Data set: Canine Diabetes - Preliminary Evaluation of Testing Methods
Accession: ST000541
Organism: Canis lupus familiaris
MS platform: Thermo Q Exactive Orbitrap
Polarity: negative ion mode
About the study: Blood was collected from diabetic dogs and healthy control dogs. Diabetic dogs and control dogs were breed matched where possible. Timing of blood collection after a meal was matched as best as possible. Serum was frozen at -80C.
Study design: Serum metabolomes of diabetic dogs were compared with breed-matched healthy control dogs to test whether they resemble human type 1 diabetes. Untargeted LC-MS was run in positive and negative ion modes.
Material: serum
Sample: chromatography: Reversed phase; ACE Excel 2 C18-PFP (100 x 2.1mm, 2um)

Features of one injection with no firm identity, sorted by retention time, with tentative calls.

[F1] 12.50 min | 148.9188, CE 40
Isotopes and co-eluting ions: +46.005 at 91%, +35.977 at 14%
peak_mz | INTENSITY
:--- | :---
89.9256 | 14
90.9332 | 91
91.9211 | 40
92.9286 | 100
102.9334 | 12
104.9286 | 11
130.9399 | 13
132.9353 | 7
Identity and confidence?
Likely inorganic or metal-containing ion. Confidence 0.80.

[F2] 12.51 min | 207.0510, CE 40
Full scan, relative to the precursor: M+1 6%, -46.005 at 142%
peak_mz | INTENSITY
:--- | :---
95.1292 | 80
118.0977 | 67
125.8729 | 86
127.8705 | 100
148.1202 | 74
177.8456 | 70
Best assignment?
Ion formula probably C7H11O7-. Some main peaks are unassigned, so the spectrum may be mixed.

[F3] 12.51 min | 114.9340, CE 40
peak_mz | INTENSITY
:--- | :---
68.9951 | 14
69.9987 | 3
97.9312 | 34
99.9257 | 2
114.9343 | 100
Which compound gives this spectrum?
Likely inorganic or metal-containing ion. Confidence 0.80.

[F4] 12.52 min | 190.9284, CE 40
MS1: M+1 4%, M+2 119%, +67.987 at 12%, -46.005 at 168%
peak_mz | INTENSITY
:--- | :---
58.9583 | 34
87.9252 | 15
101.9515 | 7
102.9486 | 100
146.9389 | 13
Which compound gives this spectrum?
Likely inorganic or metal-containing ion. Confidence 0.80.

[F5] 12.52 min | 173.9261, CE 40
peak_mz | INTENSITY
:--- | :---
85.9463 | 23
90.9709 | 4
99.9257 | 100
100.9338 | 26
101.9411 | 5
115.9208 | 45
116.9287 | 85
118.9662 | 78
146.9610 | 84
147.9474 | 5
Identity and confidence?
Likely inorganic or metal-containing ion. Confidence 0.80.

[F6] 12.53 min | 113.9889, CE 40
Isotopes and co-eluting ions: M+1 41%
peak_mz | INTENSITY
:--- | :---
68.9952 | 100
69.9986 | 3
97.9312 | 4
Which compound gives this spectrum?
[M-H]- of C2HF3O2, probably Trifluoroacetic acid, O=C(O)C(F)(F)F. Class: Carboxylic acids and derivatives. The selected precursor is its M+1 isotope peak. Confidence 0.77.

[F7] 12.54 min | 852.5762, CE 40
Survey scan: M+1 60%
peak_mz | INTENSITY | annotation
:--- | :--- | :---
216.8204 | 69 | 
281.2479 | 100 | C18H33O2-
292.1672 | 71 | C17H24O4-•
303.2335 | 96 | C20H31O2-
413.1552 | 90 | 
766.6694 | 80 | 
Best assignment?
Ion C47H83NO10P-, likely [M+HCOO]- of C46H82NO8P; structure open. Class: Glycerophospholipids. Confidence 0.74.

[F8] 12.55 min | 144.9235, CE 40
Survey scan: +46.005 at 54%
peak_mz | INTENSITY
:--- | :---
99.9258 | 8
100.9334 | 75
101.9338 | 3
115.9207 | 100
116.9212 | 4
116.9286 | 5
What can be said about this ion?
Likely inorganic or metal-containing ion. Confidence 0.80.

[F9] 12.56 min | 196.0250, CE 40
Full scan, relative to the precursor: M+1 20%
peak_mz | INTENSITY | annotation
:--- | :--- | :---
68.9954 | 11 | 
79.0188 | 11 | C5H3O-
91.9209 | 10 | 
94.9270 | 10 | 
125.0244 | 18 | C6H5O3-
135.0091 | 55 | 
137.8325 | 11 | 
153.0196 | 21 | C7H5O4-
181.0016 | 100 | 
196.0250 | 18 | C8H6NO5- (precursor)
Annotation?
[M-H]- of C8H7NO5; a weak lead is 5-Nitrovanillin, COc1cc(C=O)cc([N+](=O)[O-])c1O or something close to it. Confidence 0.50.
Structure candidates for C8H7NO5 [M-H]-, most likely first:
0.43 5-Nitrovanillin, COc1cc(C=O)cc([N+](=O)[O-])c1O
0.57 other

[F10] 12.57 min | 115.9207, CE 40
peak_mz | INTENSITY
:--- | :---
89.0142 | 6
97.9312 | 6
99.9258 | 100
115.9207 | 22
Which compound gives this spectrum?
Likely inorganic or metal-containing ion. Confidence 0.80.

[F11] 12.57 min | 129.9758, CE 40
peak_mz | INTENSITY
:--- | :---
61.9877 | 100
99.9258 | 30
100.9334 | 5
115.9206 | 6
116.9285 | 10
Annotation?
Likely inorganic or metal-containing ion. Confidence 0.80. The spectrum may be mixed.

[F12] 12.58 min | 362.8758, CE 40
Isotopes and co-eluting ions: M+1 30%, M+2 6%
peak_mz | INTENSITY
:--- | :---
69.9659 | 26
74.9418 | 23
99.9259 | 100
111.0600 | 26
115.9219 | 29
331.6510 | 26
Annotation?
Likely inorganic or metal-containing ion. Confidence 0.65.

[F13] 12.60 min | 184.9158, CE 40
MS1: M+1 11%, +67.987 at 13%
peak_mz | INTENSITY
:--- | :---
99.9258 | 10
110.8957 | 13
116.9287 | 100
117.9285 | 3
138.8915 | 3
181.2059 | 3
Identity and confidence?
Likely inorganic or metal-containing ion. Confidence 0.80.

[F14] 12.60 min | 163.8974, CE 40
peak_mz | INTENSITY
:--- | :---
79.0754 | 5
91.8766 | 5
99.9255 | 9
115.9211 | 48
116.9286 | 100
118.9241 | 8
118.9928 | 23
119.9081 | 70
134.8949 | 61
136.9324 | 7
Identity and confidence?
Likely inorganic or metal-containing ion. Confidence 0.80.

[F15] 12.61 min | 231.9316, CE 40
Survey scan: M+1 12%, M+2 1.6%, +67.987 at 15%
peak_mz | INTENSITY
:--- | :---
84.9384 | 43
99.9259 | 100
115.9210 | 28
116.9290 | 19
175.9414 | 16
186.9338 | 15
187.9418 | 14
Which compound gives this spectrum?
Likely inorganic or metal-containing ion. Confidence 0.80.

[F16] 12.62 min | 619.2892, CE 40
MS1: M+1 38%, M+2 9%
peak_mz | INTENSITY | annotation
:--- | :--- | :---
78.9588 | 100 | O3P-
109.1273 | 19 | 
152.9957 | 90 | C3H6O5P-
173.1256 | 16 | 
303.2311 | 23 | 
619.2900 | 34 | C29H48O12P- (precursor)
Annotation?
A weak lead: LPI 20:4, C29H49O12P, [M-H]-. Confidence 0.67.

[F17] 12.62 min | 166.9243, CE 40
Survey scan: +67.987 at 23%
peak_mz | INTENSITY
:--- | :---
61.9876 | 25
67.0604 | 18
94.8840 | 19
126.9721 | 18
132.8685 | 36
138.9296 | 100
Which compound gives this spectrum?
Likely inorganic or metal-containing ion. Confidence 0.65.

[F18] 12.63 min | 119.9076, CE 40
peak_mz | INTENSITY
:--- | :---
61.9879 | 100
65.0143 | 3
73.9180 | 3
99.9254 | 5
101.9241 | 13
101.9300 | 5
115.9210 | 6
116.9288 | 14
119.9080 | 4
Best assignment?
Likely inorganic or metal-containing ion. Confidence 0.80.

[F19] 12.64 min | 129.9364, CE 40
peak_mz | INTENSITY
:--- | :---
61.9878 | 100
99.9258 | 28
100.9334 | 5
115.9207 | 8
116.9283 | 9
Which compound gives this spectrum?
Likely inorganic or metal-containing ion. Confidence 0.80. The spectrum may be mixed.

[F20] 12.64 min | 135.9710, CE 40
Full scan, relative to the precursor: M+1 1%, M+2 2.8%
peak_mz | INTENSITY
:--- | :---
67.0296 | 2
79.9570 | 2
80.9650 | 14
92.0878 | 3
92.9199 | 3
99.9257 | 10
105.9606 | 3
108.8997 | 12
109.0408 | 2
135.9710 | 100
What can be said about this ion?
Ion C2H2NO4S-, likely [M-H]- of C2H3NO4S; structure open.

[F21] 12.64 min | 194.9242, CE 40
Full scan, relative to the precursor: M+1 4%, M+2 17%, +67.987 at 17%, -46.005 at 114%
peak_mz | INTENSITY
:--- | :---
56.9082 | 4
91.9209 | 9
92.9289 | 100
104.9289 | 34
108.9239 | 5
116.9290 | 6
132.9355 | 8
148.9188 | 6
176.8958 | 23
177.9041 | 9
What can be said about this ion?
Likely inorganic or metal-containing ion. Confidence 0.80.

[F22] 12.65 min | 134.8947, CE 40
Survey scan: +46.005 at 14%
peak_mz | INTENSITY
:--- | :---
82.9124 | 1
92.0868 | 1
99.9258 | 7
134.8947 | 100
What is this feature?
Likely inorganic or metal-containing ion. Confidence 0.80.

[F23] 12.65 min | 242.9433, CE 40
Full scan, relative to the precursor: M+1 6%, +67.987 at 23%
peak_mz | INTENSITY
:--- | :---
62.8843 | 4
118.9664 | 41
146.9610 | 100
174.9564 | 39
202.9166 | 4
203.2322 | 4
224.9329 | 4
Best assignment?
Likely inorganic or metal-containing ion. Confidence 0.80.

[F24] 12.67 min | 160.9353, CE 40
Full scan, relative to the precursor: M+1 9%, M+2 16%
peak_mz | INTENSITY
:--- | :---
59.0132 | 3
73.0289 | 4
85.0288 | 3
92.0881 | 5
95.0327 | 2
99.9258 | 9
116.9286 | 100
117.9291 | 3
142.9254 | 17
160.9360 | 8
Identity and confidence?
Likely inorganic or metal-containing ion. Confidence 0.80.

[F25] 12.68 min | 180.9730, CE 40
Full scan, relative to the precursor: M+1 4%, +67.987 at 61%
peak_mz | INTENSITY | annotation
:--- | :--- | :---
68.9952 | 79 | CF3-
74.0170 | 6 | 
86.9861 | 36 | CHFNaO2-
92.0816 | 6 | 
92.9198 | 86 | 
112.9855 | 100 | C2F3O2-
136.9103 | 15 | 
Annotation?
[M-H+HCOONa]- of C2HF3O2, probably Trifluoroacetic acid, O=C(O)C(F)(F)F. Class: Carboxylic acids and derivatives. This ion alone may not settle the call. Confidence 0.74.

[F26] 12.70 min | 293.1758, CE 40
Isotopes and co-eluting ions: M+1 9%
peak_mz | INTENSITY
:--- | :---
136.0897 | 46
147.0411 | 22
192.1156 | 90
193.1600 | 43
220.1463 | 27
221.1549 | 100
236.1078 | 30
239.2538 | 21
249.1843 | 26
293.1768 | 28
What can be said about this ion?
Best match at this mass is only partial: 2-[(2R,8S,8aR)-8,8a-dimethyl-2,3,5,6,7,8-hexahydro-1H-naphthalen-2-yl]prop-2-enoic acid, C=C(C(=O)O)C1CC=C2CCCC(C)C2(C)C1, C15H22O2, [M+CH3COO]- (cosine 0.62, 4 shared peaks). Formula candidates: C17H25O4- (54% of fragment height). Under C17H25O4-: peaks explained: 221.1549 C14H21O2-, 193.1600 C13H21O-.

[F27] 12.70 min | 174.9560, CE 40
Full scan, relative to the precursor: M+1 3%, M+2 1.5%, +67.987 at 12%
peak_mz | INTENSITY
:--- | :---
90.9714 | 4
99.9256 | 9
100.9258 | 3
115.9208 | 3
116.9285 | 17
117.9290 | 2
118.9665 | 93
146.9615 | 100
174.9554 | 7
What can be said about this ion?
Likely calcium adduct ion: CaC3H3O6-. Confidence 0.89.

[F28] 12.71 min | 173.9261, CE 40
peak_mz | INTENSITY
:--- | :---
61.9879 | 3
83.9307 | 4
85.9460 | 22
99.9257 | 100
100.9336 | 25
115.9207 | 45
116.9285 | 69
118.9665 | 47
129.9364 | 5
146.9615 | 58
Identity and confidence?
Likely inorganic or metal-containing ion. Confidence 0.80.

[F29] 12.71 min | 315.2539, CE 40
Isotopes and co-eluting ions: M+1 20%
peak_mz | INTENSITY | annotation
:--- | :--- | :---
91.0218 | 2 | 
113.0978 | 4 | C7H13O-
152.8792 | 2 | 
155.9514 | 2 | 
199.1345 | 3 | C11H19O3-
214.1355 | 2 | 
279.2339 | 2 | C18H31O2-
297.2434 | 17 | C18H33O3-
313.2405 | 4 | 
315.2540 | 100 | C18H35O4- (precursor)
Which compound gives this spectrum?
Ion C18H35O4-, likely [M-H]- of C18H36O4; structure open. Class: Fatty Acyls. Confidence 0.95.
Structure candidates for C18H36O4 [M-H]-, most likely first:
0.07 9,12-dihydroxy stearic acid, CCCCCCC(O)CCC(O)CCCCCCCC(=O)O
0.05 11,18-dihydroxyoctadecanoic acid, O=C(O)CCCCCCCCCC(O)CCCCCCCO
0.05 CCCCCCC(O)CCCC(O)CCCCCCC(=O)O (in silico)
0.04 11,12-dihydroxyoctadecanoic acid, CCCCCCC(O)C(O)CCCCCCCCCC(=O)O
0.79 other

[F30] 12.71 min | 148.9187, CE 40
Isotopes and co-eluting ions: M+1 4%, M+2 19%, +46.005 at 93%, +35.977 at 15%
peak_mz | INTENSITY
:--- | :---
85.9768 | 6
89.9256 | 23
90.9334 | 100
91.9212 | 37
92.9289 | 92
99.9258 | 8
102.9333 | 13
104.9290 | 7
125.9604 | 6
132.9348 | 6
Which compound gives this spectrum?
Likely inorganic or metal-containing ion. Confidence 0.80.
